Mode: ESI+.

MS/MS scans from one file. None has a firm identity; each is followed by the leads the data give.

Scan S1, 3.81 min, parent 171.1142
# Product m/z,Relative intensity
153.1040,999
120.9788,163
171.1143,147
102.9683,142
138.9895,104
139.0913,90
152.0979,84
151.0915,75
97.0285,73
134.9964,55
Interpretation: Losses from the precursor: H2O to 153.1040. Low-mass fragments fit 97.0285 C5H5O2+.

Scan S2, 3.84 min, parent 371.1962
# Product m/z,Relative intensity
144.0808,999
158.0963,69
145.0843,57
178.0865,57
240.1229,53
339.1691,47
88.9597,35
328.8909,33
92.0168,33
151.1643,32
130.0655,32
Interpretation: [M+H]+ of C21H26N2O4; a weak lead is COC(=O)C1C(O)OC(C)C2CN3CCc4c([nH]c5ccccc45)C3CC21 or something close to it.
Possible structures for C21H26N2O4 [M+H]+ (probability): COC(=O)C1C(O)OC(C)C2CN3CCc4c([nH]c5ccccc45)C3CC21, p=0.40; something else, p=0.60
Peak assignments: 144.0808 C10H10N+; 158.0963 C11H12N+; 178.0865 C10H12NO2+ (loss of C11H15NO2); 240.1229 C12H18NO4+ (loss of C9H9N); 339.1691 C20H23N2O3+ (loss of CH4O)

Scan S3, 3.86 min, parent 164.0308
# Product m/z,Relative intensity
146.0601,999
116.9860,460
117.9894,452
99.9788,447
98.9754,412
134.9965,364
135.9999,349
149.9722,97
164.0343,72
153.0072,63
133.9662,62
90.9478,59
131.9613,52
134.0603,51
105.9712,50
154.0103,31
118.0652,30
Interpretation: Losses from the precursor: C2H4 to 135.9999, C2H6O to 117.9894.

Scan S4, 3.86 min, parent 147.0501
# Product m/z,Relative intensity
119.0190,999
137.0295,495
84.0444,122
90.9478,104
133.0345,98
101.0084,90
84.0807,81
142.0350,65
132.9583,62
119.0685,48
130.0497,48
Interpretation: Losses from the precursor: C2H4 to 119.0190.

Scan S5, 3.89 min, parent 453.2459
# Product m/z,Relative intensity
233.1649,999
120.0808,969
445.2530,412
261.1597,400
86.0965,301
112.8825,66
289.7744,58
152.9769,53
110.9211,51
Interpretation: Low-mass fragments fit 120.0808 C8H10N+, 86.0965 C5H12N+. Commonly read as 120.0808 (phenylalanine immonium), 86.0965 (leucine or isoleucine immonium), though other structures fit.

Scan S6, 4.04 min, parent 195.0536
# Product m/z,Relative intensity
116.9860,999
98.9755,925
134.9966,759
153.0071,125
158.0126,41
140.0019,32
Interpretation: Likely calcium adduct ion: CaC5H15O5+.

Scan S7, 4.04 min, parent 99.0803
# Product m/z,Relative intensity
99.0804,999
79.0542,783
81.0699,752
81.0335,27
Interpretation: Likely formula C6H10O ([M+H]+, ion C6H11O+).

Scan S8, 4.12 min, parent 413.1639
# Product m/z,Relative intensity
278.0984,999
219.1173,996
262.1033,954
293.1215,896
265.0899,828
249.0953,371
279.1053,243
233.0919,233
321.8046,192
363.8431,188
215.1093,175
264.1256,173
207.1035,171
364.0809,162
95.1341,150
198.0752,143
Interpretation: Candidate ion formulas, none certain: C21H25N4O3S+ 0.67. Top candidate: [M+H]+ of C21H24N4O3S. Assuming C21H25N4O3S+: main product ions: 293.1215 C16H21O3S+, 279.1053 C15H19O3S+, 265.0899 C14H17O3S+, 249.0953 C14H17O2S+, 233.0919 C12H13N2O3+, 215.1093 C11H19O2S+.

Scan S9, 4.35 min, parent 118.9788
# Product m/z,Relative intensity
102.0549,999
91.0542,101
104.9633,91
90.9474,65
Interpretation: No confident match or formula.

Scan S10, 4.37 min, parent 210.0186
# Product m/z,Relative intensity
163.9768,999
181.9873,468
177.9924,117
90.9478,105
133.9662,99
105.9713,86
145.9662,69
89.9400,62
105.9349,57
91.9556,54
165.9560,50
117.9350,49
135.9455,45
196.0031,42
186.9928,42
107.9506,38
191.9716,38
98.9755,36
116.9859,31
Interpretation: Likely inorganic or metal-containing ion.

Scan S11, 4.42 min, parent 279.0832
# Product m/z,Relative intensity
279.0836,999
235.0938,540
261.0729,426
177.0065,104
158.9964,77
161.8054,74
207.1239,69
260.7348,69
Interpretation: Ion formula probably C12H16NaO6+.
Peak assignments: 235.0938 C11H16NaO4+ (loss of CO2); 261.0729 C12H14NaO5+ (loss of H2O); 279.0836 C12H16NaO6+ precursor

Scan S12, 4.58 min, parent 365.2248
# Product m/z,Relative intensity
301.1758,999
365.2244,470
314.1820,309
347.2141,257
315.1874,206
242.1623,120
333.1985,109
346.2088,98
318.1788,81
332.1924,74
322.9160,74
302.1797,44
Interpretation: Losses from the precursor: H2O to 347.2141, CH4O to 333.1985.

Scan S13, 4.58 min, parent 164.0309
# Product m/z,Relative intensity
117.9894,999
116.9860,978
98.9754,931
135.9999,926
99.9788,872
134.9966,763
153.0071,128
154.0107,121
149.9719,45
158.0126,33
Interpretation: Losses from the precursor: C2H4 to 135.9999, C2H6O to 117.9894.

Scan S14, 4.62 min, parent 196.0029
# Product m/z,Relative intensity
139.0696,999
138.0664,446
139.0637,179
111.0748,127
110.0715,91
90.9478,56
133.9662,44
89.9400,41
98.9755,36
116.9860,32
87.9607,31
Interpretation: Unassigned.

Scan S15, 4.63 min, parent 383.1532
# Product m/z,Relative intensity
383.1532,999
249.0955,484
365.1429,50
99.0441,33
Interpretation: Losses from the precursor: H2O to 365.1429. Low-mass fragments fit 99.0441 C5H7O2+.

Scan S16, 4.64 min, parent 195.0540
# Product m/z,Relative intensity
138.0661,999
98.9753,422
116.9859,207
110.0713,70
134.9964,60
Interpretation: No confident match or formula.

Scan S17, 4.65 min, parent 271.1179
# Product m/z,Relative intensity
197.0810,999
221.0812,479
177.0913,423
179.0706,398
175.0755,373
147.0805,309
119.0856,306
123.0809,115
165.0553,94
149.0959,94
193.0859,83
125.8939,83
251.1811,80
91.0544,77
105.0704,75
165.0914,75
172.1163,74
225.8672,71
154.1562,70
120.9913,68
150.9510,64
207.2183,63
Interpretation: Ion formula probably C13H19O6+.
Possible structures for C13H18O6 [M+H]+ (probability): COC(=O)CC1C(=CO)C2(C)COC(=O)C2(C)C1O, p=0.13; COC(=O)CC1C(C=O)C2(C)COC(=O)C2(C)C1O, p=0.06; something else, p=0.81
Peak assignments: 91.0544 C7H7+ (loss of C6H12O6); 105.0704 C8H9+ (loss of C5H10O6); 119.0856 C9H11+ (loss of C4H8O6); 123.0809 C8H11O+ (loss of C5H8O5); 147.0805 C10H11O+ (loss of C3H8O5); 149.0959 C10H13O+ (loss of C3H6O5); 165.0553 C9H9O3+ (loss of C4H10O3); 165.0914 C10H13O2+ (loss of C3H6O4); 175.0755 C11H11O2+ (loss of C2H8O4); 177.0913 C11H13O2+ (loss of C2H6O4); 179.0706 C10H11O3+ (loss of C3H8O3); 193.0859 C11H13O3+ (loss of C2H6O3); 197.0810 C10H13O4+ (loss of C3H6O2); 221.0812 C12H13O4+ (loss of CH6O2)

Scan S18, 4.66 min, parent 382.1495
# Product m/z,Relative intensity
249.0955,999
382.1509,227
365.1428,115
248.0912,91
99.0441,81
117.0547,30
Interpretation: Candidate ion formulas, none certain: C19H28NO3S2+ 0.09. Low-mass fragments fit 99.0441 C5H7O2+.

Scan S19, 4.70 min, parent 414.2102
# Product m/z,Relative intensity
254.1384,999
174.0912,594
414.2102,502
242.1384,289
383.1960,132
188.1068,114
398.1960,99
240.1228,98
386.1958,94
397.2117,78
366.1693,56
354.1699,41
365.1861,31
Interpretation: Candidate ion formulas, none certain: C20H32NO8+ 0.09.

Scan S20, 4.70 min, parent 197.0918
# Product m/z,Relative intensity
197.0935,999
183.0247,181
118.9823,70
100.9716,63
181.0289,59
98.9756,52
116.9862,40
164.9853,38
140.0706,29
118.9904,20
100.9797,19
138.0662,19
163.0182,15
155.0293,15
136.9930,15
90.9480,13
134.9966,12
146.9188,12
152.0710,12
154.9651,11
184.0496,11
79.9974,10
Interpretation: Low-mass fragments fit 152.0710 C8H10NO2+, 140.0706 C7H10NO2+, 138.0662 C6H8N3O+.

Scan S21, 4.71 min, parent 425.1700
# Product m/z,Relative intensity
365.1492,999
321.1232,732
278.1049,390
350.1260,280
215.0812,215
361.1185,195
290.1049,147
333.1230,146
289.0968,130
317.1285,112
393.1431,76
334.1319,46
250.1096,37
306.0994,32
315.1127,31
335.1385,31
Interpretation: Ion formula probably C23H25N2O6+.
Peak assignments: 215.0812 C12H11N2O2+; 278.1049 C17H14N2O2+•; 289.0968 C18H13N2O2+ (loss of C5H12O4); 290.1049 C18H14N2O2+•; 317.1285 C20H17N2O2+ (loss of C3H8O4); 321.1232 C19H17N2O3+ (loss of C4H8O3); 333.1230 C20H17N2O3+ (loss of C3H8O3); 350.1260 C20H18N2O4+•; 361.1185 C21H17N2O4+ (loss of C2H8O2); 365.1492 C21H21N2O4+ (loss of C2H4O2); 393.1431 C22H21N2O5+ (loss of CH4O)

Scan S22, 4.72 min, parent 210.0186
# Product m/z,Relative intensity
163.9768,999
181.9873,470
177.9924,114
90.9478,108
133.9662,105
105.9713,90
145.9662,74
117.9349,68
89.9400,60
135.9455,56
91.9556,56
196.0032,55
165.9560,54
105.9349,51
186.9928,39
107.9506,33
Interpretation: Likely inorganic or metal-containing ion.
